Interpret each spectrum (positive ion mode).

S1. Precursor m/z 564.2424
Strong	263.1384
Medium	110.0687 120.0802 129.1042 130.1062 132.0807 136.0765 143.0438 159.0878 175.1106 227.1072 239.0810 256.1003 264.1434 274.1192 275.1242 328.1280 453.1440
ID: Fragments with one fitting formula: 143.0438 C5H7N2O3+, 132.0807 C9H10N+. RT = 5.1 min

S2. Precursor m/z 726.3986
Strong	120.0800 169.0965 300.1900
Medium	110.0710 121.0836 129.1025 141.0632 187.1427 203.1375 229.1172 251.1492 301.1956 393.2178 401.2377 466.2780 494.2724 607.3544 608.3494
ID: Not annotated. RT = 5.1 min

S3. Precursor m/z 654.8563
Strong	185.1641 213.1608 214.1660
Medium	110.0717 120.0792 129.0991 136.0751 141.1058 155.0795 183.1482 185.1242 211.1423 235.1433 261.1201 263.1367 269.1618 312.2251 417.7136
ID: Unassigned. RT = 5.1 min

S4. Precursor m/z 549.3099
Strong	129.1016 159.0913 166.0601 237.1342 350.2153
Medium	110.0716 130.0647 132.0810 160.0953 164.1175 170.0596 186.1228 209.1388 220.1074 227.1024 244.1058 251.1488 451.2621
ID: Fragments with one fitting formula: 132.0810 C9H10N+, 130.0647 C9H8N+. Often a marker: 130.0647 (indole methylene); isomers are possible. RT = 5.1 min

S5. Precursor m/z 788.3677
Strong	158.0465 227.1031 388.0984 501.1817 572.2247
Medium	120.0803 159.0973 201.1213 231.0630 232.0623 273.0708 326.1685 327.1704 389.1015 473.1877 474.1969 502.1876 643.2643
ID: No confident match or formula. RT = 5.1 min

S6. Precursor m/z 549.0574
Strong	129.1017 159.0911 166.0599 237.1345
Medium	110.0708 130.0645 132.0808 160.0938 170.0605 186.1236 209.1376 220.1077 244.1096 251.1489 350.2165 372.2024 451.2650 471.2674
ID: Fragments with one fitting formula: 132.0808 C9H10N+, 130.0645 C9H8N+. Often a marker: 130.0645 (indole methylene); isomers are possible. RT = 5.1 min

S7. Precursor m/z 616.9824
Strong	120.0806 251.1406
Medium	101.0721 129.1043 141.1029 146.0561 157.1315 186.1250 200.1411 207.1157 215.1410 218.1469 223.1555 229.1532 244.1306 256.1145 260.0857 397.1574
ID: Fragments with one fitting formula: 141.1029 C7H13N2O+. RT = 5.2 min

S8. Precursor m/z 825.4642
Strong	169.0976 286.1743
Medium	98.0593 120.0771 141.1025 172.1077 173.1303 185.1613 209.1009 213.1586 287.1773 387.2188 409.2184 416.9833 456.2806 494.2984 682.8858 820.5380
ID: Fragments with one fitting formula: 141.1025 C7H13N2O+. RT = 5.2 min

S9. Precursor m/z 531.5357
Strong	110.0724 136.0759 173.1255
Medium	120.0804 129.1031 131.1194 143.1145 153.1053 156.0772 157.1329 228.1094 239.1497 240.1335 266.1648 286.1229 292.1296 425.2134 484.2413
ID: Fragments with one fitting formula: 136.0759 C8H10NO+. Often a marker: 136.0759 (tyrosine immonium); isomers are possible. RT = 5.2 min

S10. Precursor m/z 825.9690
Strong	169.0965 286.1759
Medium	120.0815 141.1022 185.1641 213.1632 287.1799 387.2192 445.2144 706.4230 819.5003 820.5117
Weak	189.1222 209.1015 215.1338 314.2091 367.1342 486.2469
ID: Not annotated. RT = 5.3 min

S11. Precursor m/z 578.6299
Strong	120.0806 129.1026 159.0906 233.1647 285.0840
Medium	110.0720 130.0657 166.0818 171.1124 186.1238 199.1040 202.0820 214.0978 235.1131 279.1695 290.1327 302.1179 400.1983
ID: Fragments with one fitting formula: 130.0657 C9H8N+. Often a marker: 130.0657 (indole methylene); isomers are possible. RT = 5.3 min

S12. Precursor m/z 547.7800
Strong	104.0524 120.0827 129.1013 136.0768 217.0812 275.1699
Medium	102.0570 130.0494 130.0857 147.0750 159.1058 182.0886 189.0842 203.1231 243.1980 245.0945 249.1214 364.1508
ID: Fragments with one fitting formula: 147.0750 C5H11N2O3+, 130.0494 C5H8NO3+. RT = 5.4 min

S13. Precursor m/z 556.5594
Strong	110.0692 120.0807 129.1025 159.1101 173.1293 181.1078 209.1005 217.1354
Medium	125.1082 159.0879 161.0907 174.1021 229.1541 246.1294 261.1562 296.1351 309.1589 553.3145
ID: Fragments with one fitting formula: 161.0907 C6H13N2O3+. RT = 5.5 min

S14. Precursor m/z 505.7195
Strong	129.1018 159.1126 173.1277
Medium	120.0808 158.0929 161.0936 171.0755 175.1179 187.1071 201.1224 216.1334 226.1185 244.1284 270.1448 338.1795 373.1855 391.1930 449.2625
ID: Unknown. RT = 5.5 min

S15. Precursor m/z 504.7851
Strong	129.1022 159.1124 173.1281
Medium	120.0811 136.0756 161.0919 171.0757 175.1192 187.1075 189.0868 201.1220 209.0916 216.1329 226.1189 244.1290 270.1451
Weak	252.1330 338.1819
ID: Unassigned. RT = 5.6 min

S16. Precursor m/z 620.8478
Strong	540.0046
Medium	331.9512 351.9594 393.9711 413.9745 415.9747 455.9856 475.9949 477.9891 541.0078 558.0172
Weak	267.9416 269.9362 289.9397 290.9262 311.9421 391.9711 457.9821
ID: Reads as inorganic or metal-containing ion. Estimated probability 0.80. RT = 5.6 min

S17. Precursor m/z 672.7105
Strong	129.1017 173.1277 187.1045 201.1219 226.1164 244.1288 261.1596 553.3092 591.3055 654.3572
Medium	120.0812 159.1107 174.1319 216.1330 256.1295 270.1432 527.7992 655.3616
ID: No annotation. RT = 5.6 min

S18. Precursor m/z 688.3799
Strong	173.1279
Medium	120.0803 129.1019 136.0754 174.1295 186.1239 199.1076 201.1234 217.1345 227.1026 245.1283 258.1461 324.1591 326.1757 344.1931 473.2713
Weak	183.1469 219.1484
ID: Not annotated. RT = 5.6 min

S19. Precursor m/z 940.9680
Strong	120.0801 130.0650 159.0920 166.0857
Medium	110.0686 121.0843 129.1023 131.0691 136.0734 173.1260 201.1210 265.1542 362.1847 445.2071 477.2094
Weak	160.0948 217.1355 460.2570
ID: Fragments with one fitting formula: 130.0650 C9H8N+. Often a marker: 130.0650 (indole methylene); isomers are possible. RT = 5.6 min

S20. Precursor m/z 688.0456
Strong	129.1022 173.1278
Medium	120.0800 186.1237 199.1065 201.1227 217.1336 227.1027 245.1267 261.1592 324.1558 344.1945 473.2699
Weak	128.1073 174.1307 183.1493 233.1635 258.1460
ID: Fragments with one fitting formula: 128.1073 C7H14NO+. Ranked ion formulas (unconfirmed): C17H28N3O20P2S+, score 0.21. RT = 5.6 min

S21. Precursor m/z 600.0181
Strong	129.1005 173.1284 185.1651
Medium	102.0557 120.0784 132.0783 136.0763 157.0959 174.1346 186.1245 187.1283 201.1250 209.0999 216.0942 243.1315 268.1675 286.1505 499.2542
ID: Fragments with one fitting formula: 136.0763 C8H10NO+, 102.0557 C4H8NO2+. Often a marker: 136.0763 (tyrosine immonium); isomers are possible. RT = 5.6 min

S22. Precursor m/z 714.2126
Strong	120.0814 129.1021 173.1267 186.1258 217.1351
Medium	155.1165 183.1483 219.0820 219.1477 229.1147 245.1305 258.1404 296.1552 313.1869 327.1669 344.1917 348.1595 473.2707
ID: No confident match or formula. RT = 5.7 min

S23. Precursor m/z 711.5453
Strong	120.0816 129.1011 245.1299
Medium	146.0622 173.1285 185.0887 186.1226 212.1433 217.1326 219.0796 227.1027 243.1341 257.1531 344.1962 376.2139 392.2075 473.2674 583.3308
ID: Not annotated. RT = 5.7 min

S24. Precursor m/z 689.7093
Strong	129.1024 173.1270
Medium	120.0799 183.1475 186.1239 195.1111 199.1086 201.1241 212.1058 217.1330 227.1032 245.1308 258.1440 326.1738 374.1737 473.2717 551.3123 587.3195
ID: Unknown. RT = 5.8 min

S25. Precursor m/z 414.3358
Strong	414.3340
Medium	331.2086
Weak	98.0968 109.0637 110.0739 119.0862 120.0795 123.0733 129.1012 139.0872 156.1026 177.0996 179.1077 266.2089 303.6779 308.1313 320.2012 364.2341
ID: Best ion formula, uncertain: C27H44NO2+. RT = 5.9 min

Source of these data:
Source: Homo sapiens
MS platform: maXis
Preparation in this study: C18 reversed-phase LC-MS/MS, positive polarity, maXis instrument.
This injection: method: C18 LC-MS/MS, positive mode, maXis; material: stool; clinical group: inflammatory bowel disease
Study: IBD Biobank Stool Samples - C18-LC-MS/MS Positive Polarity
